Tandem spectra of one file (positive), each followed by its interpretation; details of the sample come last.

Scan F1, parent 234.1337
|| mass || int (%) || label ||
|| 142.0864 || 100 || C7H12NO2+ ||
|| 202.1075 || 98 || C9H16NO4+ ||
|| 99.0446 || 82 || C5H7O2+ ||
|| 128.0709 || 63 || C6H10NO2+ ||
|| 83.0498 || 58 || C5H7O+ ||
|| 184.0971 || 57 || C9H14NO3+ ||
|| 110.0606 || 51 || C6H8NO+ ||
|| 160.0970 || 51 || C7H14NO3+ ||
|| 125.0601 || 51 || C7H9O2+ ||
|| 170.0814 || 46 || C8H12NO3+ ||
|| 111.0445 || 43 || C6H7O2+ ||
|| 97.0653 || 35 || C6H9O+ ||
|| 152.0706 || 30 || C8H10NO2+ ||
|| 100.0763 || 27 || C5H10NO+ ||
|| 124.0759 || 27 || C7H10NO+ ||
|| 143.0703 || 17 || C7H11O3+ ||
|| 82.0659 || 16 || C5H8N+ ||
|| 185.0447 || 14 ||  ||
|| 140.0706 || 12 || C7H10NO2+ ||
|| 116.0710 || 12 || C5H10NO2+ ||
|| 98.0605 || 11 || C5H8NO+ ||
|| 114.0552 || 10 || C5H8NO2+ ||
Interpretation: [M+H]+ of C10H19NO5; a weak lead is N-(4-hydroxy-2,5-dimethoxy-6-methyloxan-3-yl)acetamide, COC1OC(C)C(OC)C(O)C1NC(C)=O or something close to it. Class: Organooxygen compounds. (p = 0.51). Eluted at 98 s.

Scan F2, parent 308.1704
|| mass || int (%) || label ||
|| 276.1445 || 100 || C12H22NO6+ ||
|| 291.1340 || 44 ||  ||
|| 170.0816 || 28 ||  ||
|| 128.0709 || 28 || C6H10NO2+ ||
|| 138.0546 || 26 || C7H8NO2+ ||
|| 258.1345 || 25 || C12H20NO5+ ||
|| 110.0607 || 21 || C6H8NO+ ||
|| 111.0444 || 21 || C6H7O2+ ||
|| 84.0450 || 18 || C4H6NO+ ||
|| 126.0553 || 16 || C6H8NO2+ ||
|| 258.0990 || 16 ||  ||
|| 144.0661 || 15 || C6H10NO3+ ||
|| 290.1077 || 15 ||  ||
|| 125.0601 || 14 || C7H9O2+ ||
|| 83.0499 || 14 || C5H7O+ ||
|| 98.0608 || 12 || C5H8NO+ ||
|| 152.0711 || 12 || C8H10NO2+ ||
|| 276.1098 || 12 ||  ||
|| 168.0661 || 11 || C8H10NO3+ ||
|| 100.0763 || 11 || C5H10NO+ ||
|| 140.0711 || 11 || C7H10NO2+ ||
|| 184.0975 || 11 ||  ||
Interpretation: Ion formula probably C13H26NO7+. A better scan would help confirm this. (p = 0.67). Eluted at 99 s.

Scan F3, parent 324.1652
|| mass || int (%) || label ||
|| 116.0710 || 100 || C5H10NO2+ ||
|| 292.1384 || 91 ||  ||
|| 307.1275 || 41 ||  ||
|| 98.0240 || 37 || C4H4NO2+ ||
|| 85.0291 || 33 || C4H5O2+ ||
|| 306.0957 || 25 ||  ||
|| 306.1401 || 24 ||  ||
|| 274.1283 || 22 ||  ||
|| 154.0502 || 18 || C7H8NO3+ ||
|| 146.0816 || 17 || C6H12NO3+ ||
|| 97.0289 || 17 || C5H5O2+ ||
|| 169.0498 || 17 || C8H9O4+ ||
|| 130.0502 || 17 || C5H8NO3+ ||
|| 139.0390 || 17 || C7H7O3+ ||
|| 127.0395 || 16 || C6H7O3+ ||
|| 84.0450 || 16 || C4H6NO+ ||
|| 83.0498 || 16 || C5H7O+ ||
|| 126.0553 || 14 || C6H8NO2+ ||
|| 279.1355 || 14 ||  ||
|| 110.0605 || 14 || C6H8NO+ ||
|| 136.0760 || 13 || C8H10NO+ ||
|| 124.1120 || 12 || C8H14N+ ||
Interpretation: Likely formula C13H25NO8 ([M+H]+, ion C13H26NO8+). A better scan would help confirm this. (p = 0.78). Eluted at 100 s.

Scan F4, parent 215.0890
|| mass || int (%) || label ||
|| 215.0892 || 100 || C8H16NaO5+ precursor ||
|| 109.0653 || 11 || C7H9O+ ||
|| 151.0754 || 10 ||  ||
|| 137.0600 || 9 || C8H9O2+ ||
|| 95.0498 || 8 || C6H7O+ ||
|| 170.0814 || 7 ||  ||
|| 114.0556 || 6 ||  ||
|| 155.0702 || 6 || C8H11O3+ ||
|| 187.1081 || 6 ||  ||
|| 111.0446 || 6 || C6H7O2+ ||
|| 83.0498 || 6 || C5H7O+ ||
|| 123.0807 || 5 || C8H11O+ ||
|| 95.0861 || 5 || C7H11+ ||
|| 169.1013 || 5 ||  ||
|| 198.1126 || 5 ||  ||
|| 97.0290 || 5 || C5H5O2+ ||
|| 139.0746 || 5 ||  ||
|| 179.0708 || 5 ||  ||
|| 112.0763 || 5 ||  ||
|| 81.0706 || 5 || C6H9+ ||
|| 105.0704 || 5 || C8H9+ ||
|| 155.0817 || 4 ||  ||
Interpretation: Likely formula C8H16O5 ([M+Na]+, ion C8H16NaO5+). (p = 0.76). Eluted at 100 s.

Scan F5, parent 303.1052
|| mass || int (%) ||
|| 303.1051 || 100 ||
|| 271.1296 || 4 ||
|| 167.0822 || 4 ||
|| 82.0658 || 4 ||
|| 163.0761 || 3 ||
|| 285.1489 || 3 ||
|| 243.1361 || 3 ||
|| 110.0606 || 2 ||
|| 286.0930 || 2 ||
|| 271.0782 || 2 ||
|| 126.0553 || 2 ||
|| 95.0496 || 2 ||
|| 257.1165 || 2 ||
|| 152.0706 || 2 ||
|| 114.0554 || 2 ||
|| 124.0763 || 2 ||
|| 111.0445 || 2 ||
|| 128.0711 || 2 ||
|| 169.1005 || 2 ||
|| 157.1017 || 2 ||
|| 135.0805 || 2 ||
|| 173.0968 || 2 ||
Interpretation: Ion formula probably C11H20NaO8+. Another ion of the same compound would help confirm this. Eluted at 101 s.

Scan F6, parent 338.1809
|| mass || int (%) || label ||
|| 306.1543 || 100 ||  ||
|| 130.0867 || 55 || C6H12NO2+ ||
|| 146.0814 || 35 || C6H12NO3+ ||
|| 320.1176 || 25 ||  ||
|| 288.1449 || 25 || C13H22NO6+ ||
|| 98.0606 || 25 || C5H8NO+ ||
|| 87.0448 || 23 || C4H7O2+ ||
|| 160.0970 || 21 || C7H14NO3+ ||
|| 321.1052 || 19 ||  ||
|| 88.0764 || 17 || C4H10NO+ ||
|| 124.0760 || 17 || C7H10NO+ ||
|| 274.1282 || 16 ||  ||
|| 84.0450 || 16 || C4H6NO+ ||
|| 144.1023 || 15 || C7H14NO2+ ||
|| 127.0394 || 14 || C6H7O3+ ||
|| 321.1426 || 13 ||  ||
|| 126.0553 || 13 || C6H8NO2+ ||
|| 306.1176 || 13 ||  ||
|| 138.0553 || 13 || C7H8NO2+ ||
|| 111.0446 || 12 || C6H7O2+ ||
|| 128.0710 || 12 || C6H10NO2+ ||
|| 320.1561 || 11 ||  ||
Interpretation: Likely formula C14H27NO8 ([M+H]+, ion C14H28NO8+). Class: Organooxygen compounds. (p = 0.95). Eluted at 102 s.

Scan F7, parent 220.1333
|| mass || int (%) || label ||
|| 170.0813 || 100 ||  ||
|| 128.0708 || 62 || C6H10NO2+ ||
|| 111.0445 || 55 || C6H7O2+ ||
|| 220.1335 || 53 || C13H18NO2+ precursor ||
|| 83.0498 || 31 || C5H7O+ ||
|| 126.0553 || 31 || C6H8NO2+ ||
|| 84.0450 || 28 || C4H6NO+ ||
|| 110.0605 || 16 || C6H8NO+ ||
|| 188.0920 || 14 ||  ||
|| 152.0708 || 12 || C8H10NO2+ ||
|| 82.0658 || 11 || C5H8N+ ||
|| 98.0605 || 7 || C5H8NO+ ||
|| 86.0607 || 6 || C4H8NO+ ||
|| 113.0601 || 5 || C6H9O2+ ||
|| 100.0763 || 3 ||  ||
|| 202.1232 || 3 ||  ||
|| 174.1281 || 3 ||  ||
|| 138.0551 || 3 ||  ||
|| 146.0814 || 3 ||  ||
|| 96.0448 || 2 ||  ||
|| 156.0658 || 2 ||  ||
Interpretation: Likely formula C13H17NO2 ([M+H]+, ion C13H18NO2+). (p = 0.79). Eluted at 102 s.

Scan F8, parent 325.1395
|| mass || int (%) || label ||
|| 325.1407 || 100 || C15H21N2O6+ precursor ||
|| 307.1295 || 34 || C15H19N2O5+ ||
|| 307.0932 || 17 ||  ||
|| 308.1150 || 17 || C15H18NO6+ ||
|| 289.1182 || 14 ||  ||
|| 279.1345 || 13 || C14H19N2O4+ ||
|| 293.1436 || 10 ||  ||
|| 261.1204 || 7 ||  ||
|| 85.0291 || 7 || C4H5O2+ ||
|| 265.1190 || 7 || C13H17N2O4+ ||
|| 140.0705 || 7 || C7H10NO2+ ||
|| 237.0871 || 7 || C11H13N2O4+ ||
|| 262.1079 || 7 || C14H16NO4+ ||
|| 290.1029 || 6 || C15H16NO5+ ||
|| 219.1024 || 6 || C13H15O3+ ||
|| 168.0656 || 6 || C8H10NO3+ ||
|| 307.1669 || 5 ||  ||
|| 105.0704 || 5 || C8H9+ ||
|| 110.0605 || 5 || C6H8NO+ ||
|| 218.0817 || 5 || C12H12NO3+ ||
|| 218.1185 || 5 || C13H16NO2+ ||
|| 279.0998 || 5 ||  ||
Interpretation: Likely formula C15H20N2O6 ([M+H]+, ion C15H21N2O6+). (p = 0.85). Eluted at 103 s.

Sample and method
Source given for the study: environmental samples
Mass spectrometer: Q Exactive
Preparation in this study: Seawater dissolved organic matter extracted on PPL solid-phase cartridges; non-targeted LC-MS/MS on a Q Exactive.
Extract: PPL solid-phase extraction
Setting: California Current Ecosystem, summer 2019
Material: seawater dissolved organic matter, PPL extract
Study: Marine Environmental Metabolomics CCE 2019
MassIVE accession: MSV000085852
